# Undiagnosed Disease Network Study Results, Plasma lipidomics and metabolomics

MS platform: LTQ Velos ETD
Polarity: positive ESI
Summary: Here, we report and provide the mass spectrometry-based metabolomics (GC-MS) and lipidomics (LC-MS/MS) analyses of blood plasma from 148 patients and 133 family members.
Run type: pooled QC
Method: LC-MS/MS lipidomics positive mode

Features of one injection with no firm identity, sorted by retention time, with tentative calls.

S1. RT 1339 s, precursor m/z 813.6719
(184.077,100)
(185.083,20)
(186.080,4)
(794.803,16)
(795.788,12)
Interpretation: Tentative composition C47H92N2O6P+. The selected precursor is its M+2 isotope peak.

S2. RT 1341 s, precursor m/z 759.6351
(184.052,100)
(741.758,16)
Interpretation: Likely the lipid PE-Cer 41:1;O2 (C43H87N2O6P, [M+H]+). Estimated probability 0.74.

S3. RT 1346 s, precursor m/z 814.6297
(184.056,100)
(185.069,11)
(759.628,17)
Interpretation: Tentative composition C46H89NO8P+. Much of the strong signal is not assigned to this ion.

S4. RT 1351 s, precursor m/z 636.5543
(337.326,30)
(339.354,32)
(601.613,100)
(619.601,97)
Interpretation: Tentative composition C39H74NO5+. A better scan would help confirm this. Much of the strong signal is not assigned to this ion.

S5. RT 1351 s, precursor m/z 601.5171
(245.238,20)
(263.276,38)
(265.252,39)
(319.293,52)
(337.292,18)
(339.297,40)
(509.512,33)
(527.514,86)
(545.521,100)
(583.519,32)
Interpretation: Tentative composition C39H69O4+. A better scan would help confirm this.

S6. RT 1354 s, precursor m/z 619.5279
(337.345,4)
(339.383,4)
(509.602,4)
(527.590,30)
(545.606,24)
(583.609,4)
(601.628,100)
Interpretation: Ion formula C39H71O5+; adduct and structure open. A better scan would help confirm this. Much of the strong signal is not assigned to this ion.

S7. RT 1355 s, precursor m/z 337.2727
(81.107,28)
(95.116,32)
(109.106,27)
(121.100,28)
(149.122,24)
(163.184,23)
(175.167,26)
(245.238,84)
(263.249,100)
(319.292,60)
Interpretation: Tentative composition C21H37O3+. Much of the strong signal is not assigned to this ion.

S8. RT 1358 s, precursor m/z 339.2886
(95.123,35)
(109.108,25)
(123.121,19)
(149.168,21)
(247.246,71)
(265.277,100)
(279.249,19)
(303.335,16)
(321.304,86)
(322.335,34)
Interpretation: Tentative composition C21H39O3+. A better scan would help confirm this. Much of the strong signal is not assigned to this ion.

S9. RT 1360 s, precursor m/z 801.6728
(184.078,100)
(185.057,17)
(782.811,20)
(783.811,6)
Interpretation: Tentative composition C46H92N2O6P+. The selected precursor is its M+2 isotope peak.

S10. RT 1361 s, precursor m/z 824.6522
(184.064,100)
(641.639,8)
(763.679,13)
(764.714,96)
(765.648,69) (C47H90O5P+)
(795.329,3)
Interpretation: Tentative composition C48H91NO7P+. A better scan would help confirm this. Estimated probability 0.77.

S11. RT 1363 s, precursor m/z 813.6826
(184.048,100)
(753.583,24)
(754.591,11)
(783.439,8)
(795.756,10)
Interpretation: Ion formula C47H94N2O6P+; adduct and structure open. A better scan would help confirm this.

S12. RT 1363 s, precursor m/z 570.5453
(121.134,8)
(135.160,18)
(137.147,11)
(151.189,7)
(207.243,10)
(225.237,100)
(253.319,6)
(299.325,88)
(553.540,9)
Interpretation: Tentative composition C35H72NO4+. A better scan would help confirm this.

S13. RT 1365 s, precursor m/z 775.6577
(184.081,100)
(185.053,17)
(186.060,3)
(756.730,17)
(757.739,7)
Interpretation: Tentative composition C44H90N2O6P+. The selected precursor is its M+2 isotope peak.

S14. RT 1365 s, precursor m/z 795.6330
(146.982,16) (C2H5NaO4P+)
(612.568,100)
(613.573,23)
(736.561,39) (C41H80NNaO6P+)
(737.565,10)
Interpretation: C44H89N2NaO6P+; most likely C44H89N2O6P as [M+Na]+. No structure assigned. Likely class: Sphingolipids. Estimated probability 0.78.

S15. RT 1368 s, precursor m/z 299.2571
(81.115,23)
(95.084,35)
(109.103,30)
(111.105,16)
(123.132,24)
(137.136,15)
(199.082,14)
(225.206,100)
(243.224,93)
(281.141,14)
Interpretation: Tentative composition C18H35O3+. Much of the strong signal is not assigned to this ion.

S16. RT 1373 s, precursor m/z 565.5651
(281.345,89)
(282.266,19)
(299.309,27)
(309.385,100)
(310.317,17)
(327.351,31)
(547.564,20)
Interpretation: Ion formula C36H73N2O2+; adduct and structure open. A better scan would help confirm this. Much of the strong signal is not assigned to this ion.

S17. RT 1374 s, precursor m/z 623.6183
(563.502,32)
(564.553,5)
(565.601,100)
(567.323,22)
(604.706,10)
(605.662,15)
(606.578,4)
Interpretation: Reads as inorganic or metal-containing ion. A better scan would help confirm this. Estimated probability 0.78.

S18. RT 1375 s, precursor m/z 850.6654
(184.016,100) (C7H7NO3P+)
Interpretation: C50H93NO7P+; most likely C50H92NO7P as [M+H]+. No structure assigned. Likely class: Glycerophospholipids. A better scan would help confirm this. Estimated probability 0.82.

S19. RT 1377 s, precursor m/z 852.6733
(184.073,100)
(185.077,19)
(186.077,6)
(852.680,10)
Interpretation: Likely the lipid PC O-42:5 (C50H92NO7P, [M+H]+). The selected precursor is its M+2 isotope peak. Estimated probability 0.75.

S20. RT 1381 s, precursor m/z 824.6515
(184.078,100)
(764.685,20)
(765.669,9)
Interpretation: Tentative composition C48H91NO7P+. A better scan would help confirm this. Much of the strong signal is not assigned to this ion.

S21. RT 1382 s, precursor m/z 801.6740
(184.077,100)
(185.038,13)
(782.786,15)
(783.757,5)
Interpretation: Tentative composition C46H92N2O6P+. The selected precursor is its M+2 isotope peak.

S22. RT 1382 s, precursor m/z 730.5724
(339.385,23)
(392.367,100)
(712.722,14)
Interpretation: Ion formula C41H81NO7P+; adduct and structure open. A better scan would help confirm this.

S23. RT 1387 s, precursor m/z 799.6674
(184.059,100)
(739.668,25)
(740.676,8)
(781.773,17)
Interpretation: Tentative composition C46H92N2O6P+. A better scan would help confirm this.

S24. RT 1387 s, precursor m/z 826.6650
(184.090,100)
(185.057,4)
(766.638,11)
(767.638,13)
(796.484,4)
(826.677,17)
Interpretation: Tentative composition C48H93NO7P+. A better scan would help confirm this.

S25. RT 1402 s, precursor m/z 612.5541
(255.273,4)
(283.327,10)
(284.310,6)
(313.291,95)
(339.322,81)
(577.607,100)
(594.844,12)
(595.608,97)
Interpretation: Ion formula C37H74NO5+; adduct and structure open. A better scan would help confirm this. Much of the strong signal is not assigned to this ion.

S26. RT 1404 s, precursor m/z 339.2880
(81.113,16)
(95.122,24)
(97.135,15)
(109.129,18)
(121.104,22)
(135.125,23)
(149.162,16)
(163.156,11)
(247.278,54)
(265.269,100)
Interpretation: Tentative composition C21H39O3+. A better scan would help confirm this. Much of the strong signal is not assigned to this ion.

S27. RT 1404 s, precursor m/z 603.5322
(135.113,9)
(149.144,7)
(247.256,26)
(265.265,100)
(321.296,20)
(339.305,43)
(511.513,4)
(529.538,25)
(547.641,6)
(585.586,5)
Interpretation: Tentative composition C39H71O4+. A better scan would help confirm this.

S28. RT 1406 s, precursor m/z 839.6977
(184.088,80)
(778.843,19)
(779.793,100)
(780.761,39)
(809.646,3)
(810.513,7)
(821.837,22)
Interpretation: Tentative composition C49H96N2O6P+. A better scan would help confirm this. Much of the strong signal is not assigned to this ion.

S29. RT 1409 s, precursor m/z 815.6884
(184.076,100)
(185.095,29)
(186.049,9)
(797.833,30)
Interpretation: Tentatively the lipid SM 42:2;O2 (C47H93N2O6P, [M+H]+). The selected precursor is its M+2 isotope peak. Estimated probability 0.53.

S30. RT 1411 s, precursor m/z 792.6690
(252.269,13) (C17H34N+)
(264.268,100) (C18H34N+)
(265.272,6)
(282.279,13) (C18H36NO+)
(614.623,4) (C42H80NO+)
Interpretation: Likely the lipid HexCer 42:2;O2 (C48H91NO8, [M+H-H2O]+). Estimated probability 0.82.
